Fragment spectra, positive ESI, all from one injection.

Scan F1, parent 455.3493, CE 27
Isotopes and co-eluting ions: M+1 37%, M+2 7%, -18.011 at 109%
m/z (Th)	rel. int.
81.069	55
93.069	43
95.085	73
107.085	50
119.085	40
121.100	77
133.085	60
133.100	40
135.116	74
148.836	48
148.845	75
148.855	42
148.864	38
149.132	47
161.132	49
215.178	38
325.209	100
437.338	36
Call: Tentative composition C30H47O3+. Observed at 6.2 min.
Annotated peaks: m/z 437.338 C30H45O2+ (H2O lost) | m/z 215.178 C16H23+ | m/z 161.132 C12H17+ | m/z 149.132 C11H17+ | m/z 135.116 C10H15+ | m/z 133.100 C10H13+ | m/z 121.100 C9H13+ | m/z 119.085 C9H11+ | m/z 107.085 C8H11+ | m/z 95.085 C7H11+ | m/z 93.069 C7H9+ | m/z 81.069 C6H9+

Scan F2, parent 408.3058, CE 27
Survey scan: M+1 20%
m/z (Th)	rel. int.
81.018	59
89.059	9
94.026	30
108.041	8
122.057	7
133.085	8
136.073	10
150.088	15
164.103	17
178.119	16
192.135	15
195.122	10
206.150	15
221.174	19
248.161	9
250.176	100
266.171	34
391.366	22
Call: Small ions: 89.059 C4H9O2+. Ranked ion formulas (unconfirmed): C22H43NNaO4+ 0.12; C24H42NO4+ 0.10. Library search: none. Observed at 6.2 min.

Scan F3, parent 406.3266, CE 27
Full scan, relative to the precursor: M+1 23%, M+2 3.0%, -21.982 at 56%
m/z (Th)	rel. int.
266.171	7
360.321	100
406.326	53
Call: The ion is C23H45NNaO3+. A better scan would help confirm this. Observed at 6.2 min.
Annotated peaks: m/z 406.326 precursor | m/z 360.321 C22H43NNaO+ (CH2O2 lost) | m/z 266.171 C13H25NNaO3+
Possible structures for C23H45NO3 [M+Na]+ (probability): Serinolamide A, CCCCCCCCCCCCCC=CCCC(=O)N(C)C(CO)COC (0.25) | other (0.75)

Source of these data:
Source: Helicoverpa armigera
MS platform: Thermo Fusion Tribrid Orbitrap
Treatment: artificial diet (control)
Material: whole larvae
Method: positive mode
Time: mid response (12-24 h)
Medium: artificial diet
This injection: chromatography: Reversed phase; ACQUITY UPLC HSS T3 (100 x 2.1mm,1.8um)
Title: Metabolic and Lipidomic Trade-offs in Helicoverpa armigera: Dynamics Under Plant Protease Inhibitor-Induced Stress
